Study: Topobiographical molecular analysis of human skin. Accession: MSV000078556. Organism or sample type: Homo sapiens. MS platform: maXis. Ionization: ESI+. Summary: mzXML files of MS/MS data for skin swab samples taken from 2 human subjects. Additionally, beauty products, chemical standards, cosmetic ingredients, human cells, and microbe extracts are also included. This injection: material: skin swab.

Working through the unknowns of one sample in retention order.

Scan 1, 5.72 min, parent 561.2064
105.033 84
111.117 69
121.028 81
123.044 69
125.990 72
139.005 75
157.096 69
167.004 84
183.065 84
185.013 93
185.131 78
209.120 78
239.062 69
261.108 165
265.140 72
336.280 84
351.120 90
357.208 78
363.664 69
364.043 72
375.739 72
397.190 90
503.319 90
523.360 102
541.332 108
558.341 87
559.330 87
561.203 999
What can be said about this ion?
Tentative composition C27H38KO10+. This ion alone may not settle the call.

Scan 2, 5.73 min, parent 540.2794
97.105 78
105.033 292 C7H5O+
111.042 111 C6H7O2+
177.090 999 C11H13O2+
178.094 117
183.129 81
201.111 831 C10H17O4+
203.118 111
337.101 84
377.195 563 C21H29O6+
378.199 223
395.205 141 C21H31O7+
401.212 253 C20H33O8+
402.214 102
405.251 105
486.320 84
489.981 81
498.493 229
503.340 81
505.240 114 C27H37O9+ loss of H2O + NH3
507.498 126
509.996 117
520.326 87
523.250 217 C27H39O10+ loss of NH3
523.306 90
525.268 117
525.359 102
538.349 96
What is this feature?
C27H42NO10+; most likely C27H38O10 as [M+NH4]+. No structure assigned.

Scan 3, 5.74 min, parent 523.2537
105.034 318 C7H5O+
105.067 96 C8H9+
111.042 142 C6H7O2+
126.001 92
127.079 103
128.063 92
130.055 96
144.062 103
153.085 103
177.090 999 C11H13O2+
183.106 107
201.110 612 C10H17O4+
223.168 145 C14H23O2+
227.122 138
245.062 134 C10H13O7+
253.174 96
309.664 119
349.277 107
377.195 356 C21H29O6+
378.200 138
401.213 253 C20H33O8+
419.335 145
467.317 107
489.348 103
506.360 126
507.373 115
521.314 134
521.326 134
What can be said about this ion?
Tentative composition C27H39O10+. A better scan would help confirm this.

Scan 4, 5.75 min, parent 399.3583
104.065 45
177.086 52
296.294 999 C19H38NO+
297.297 151
298.303 45
399.357 129 C23H47N2O3+ (precursor)
What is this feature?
Tentative composition C23H47N2O3+.
Chance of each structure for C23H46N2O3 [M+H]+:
- 49% pendecamaine, CCCCCCCCCCCCCCCC(=O)NCCC[N+](C)(C)CC(=O)[O-]
- 51% something else

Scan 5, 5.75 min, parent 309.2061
121.069 67
123.044 234 C7H7O2+
124.988 73
125.092 154
127.113 59 C8H15O+
151.075 67 C9H11O2+
151.110 84 C10H15O+
153.040 59
159.112 70
169.119 59 C10H17O2+
193.122 999 C12H17O2+
194.125 201
209.048 67
216.092 64
227.194 61
238.180 67
242.102 61
253.072 81
263.846 64
270.283 70
273.880 61
275.201 98
276.175 73
279.156 61 C16H23O4+ loss of C2H6
291.190 156
293.206 134
307.187 184
309.204 61 C18H29O4+ (precursor)
Which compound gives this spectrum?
Tentative composition C18H29O4+. A better scan would help confirm this.

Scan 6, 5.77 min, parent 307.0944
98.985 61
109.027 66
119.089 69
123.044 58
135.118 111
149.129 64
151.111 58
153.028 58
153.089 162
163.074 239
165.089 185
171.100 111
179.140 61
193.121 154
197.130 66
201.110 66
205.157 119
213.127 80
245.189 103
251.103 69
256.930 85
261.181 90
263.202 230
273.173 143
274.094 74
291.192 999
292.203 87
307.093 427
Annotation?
Tentative composition C17H16NaO4+. This ion alone may not settle the call. Much of the strong signal is not assigned to this ion.

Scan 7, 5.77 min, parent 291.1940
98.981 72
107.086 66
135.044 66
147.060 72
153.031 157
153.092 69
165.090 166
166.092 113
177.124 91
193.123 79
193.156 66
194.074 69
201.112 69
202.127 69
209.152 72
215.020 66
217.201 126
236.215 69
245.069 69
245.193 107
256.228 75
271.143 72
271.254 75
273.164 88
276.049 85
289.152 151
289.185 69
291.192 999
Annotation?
Tentative composition C18H27O3+. This ion alone may not settle the call.

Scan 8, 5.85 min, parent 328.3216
92.055 55
95.084 60 C7H11+
109.100 53 C8H13+
111.079 51 C7H11O+
117.108 47
145.090 57
149.053 89
149.100 57
153.019 45
167.111 47
174.963 45
195.134 45
197.178 53
202.082 49
233.032 51
265.250 47 C18H33O+ loss of C2H9NO
267.037 47
278.134 53
279.186 49
280.297 85 C19H38N+ loss of CH4O2
282.331 55
290.060 47
293.296 47
294.209 47
310.248 49
310.308 999 C20H40NO+ loss of H2O
311.313 151
312.314 68
Identity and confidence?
Tentative composition C20H42NO2+.

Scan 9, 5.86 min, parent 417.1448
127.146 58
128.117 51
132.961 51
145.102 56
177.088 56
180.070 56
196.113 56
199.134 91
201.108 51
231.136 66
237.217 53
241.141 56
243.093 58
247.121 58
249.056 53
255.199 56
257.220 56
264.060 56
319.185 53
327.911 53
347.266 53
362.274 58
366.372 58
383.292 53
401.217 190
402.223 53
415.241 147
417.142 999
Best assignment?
Tentative composition C20H27NaO6P+. This ion alone may not settle the call.

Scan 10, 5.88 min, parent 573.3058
91.053 58 C7H7+
98.983 63 H4O4P+
102.063 58
131.081 105
155.010 88
172.103 70
199.114 56
209.153 81 C13H21O2+
261.108 79
313.273 999 C19H37O3+
314.275 204
335.078 108
337.106 189
365.133 162
383.231 58
385.260 65 C21H37O6+
392.155 61
393.241 150 C19H38O6P+
399.222 74
401.286 76 C22H41O6+
537.288 108
538.289 58
538.327 67
539.362 74
555.291 207 C25H48O11P+ loss of H2O
556.292 112
571.311 76
571.392 58
What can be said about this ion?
Probably LPI 16:0, C25H49O12P, as [M+H]+.

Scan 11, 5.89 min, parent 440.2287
95.084 57 C7H11+
101.058 75 C5H9O2+
105.032 178 C7H5O+
106.036 144
125.130 50 C9H17+
142.966 55
157.085 57 C8H13O3+
177.089 999 C11H13O2+
178.094 178
191.084 62 C15H11+
191.133 66
232.150 53
237.184 57 C15H25O2+
263.232 50 C18H31O+
267.105 59 C10H19O8+
272.152 55
273.190 101
279.216 55
283.170 105
284.145 55
301.164 338 C15H25O6+
302.164 98
340.244 55 C19H34NO4+ loss of C3O4
376.217 69
418.076 53
421.312 55
423.186 64
424.247 80
Annotation?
Tentative composition C22H34NO8+. A better scan would help confirm this.

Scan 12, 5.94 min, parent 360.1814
105.032 284 C7H5O+
106.034 46
163.074 999 C10H11O2+
164.078 114
Annotation?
[M+NH4]+ of C20H22O5; probably Di(propylene glycol) dibenzoate, CC(COCC(C)OC(=O)c1ccccc1)OC(=O)c1ccccc1 or a near isomer. Likely class: Benzene and substituted derivatives.
Chance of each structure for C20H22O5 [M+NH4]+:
- 31% Di(propylene glycol) dibenzoate, CC(COCC(C)OC(=O)c1ccccc1)OC(=O)c1ccccc1
- 14% 2-(2-benzoyloxypropoxy)propyl benzoate, CC(COC(=O)c1ccccc1)OCC(C)OC(=O)c1ccccc1
- 6% 2-(1-benzoyloxypropan-2-yloxy)propyl benzoate, CC(COC(=O)c1ccccc1)OC(C)COC(=O)c1ccccc1
- 4% 3-(3-benzoyloxypropoxy)propyl benzoate, O=C(OCCCOCCCOC(=O)c1ccccc1)c1ccccc1
- 45% something else

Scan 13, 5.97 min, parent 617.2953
135.042 79
135.120 96
173.127 89
177.091 103 C11H13O2+
181.085 79 C10H13O3+
201.103 103
223.126 82
245.137 86
259.165 86
261.112 123 C15H17O4+
277.183 130
278.227 89
291.193 82
313.137 79 C17H22NaO4+
320.231 150
335.235 82
347.184 79
365.131 110 C20H22NaO5+
379.206 127
383.132 110
449.206 103
543.850 96
577.076 106
580.390 82
585.814 103
601.373 92
615.345 133
617.293 999 C31H46NaO11+ (precursor)
Identity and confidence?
C31H46NaO11+; most likely C31H46O11 as [M+Na]+. No structure assigned. This ion alone may not settle the call.

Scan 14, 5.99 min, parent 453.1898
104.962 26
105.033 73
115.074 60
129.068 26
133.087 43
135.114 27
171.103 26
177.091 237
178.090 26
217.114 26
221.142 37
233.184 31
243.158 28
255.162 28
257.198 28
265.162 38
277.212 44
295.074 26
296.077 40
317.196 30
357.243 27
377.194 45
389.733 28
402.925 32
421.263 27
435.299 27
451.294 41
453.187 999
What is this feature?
Tentative composition C24H30NaO7+. This ion alone may not settle the call.

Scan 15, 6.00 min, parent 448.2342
105.033 256 C7H5O+
129.091 51 C7H13O2+
133.083 55
149.059 463 C9H9O2+
159.116 48 C12H15+
162.211 55
163.074 999 C10H11O2+
164.079 97
165.091 53 C10H13O2+
173.090 46
191.108 46
201.024 55
229.073 53
241.147 76
248.084 55
261.215 51
270.129 71 C13H20NO5+
298.134 67
302.046 67
305.056 60
348.170 51
365.116 58
386.739 90
412.350 58
413.319 48
414.318 51
446.151 55
446.329 51
What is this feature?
C24H34NO7+; most likely C24H30O7 as [M+NH4]+. No structure assigned. A better scan would help confirm this.
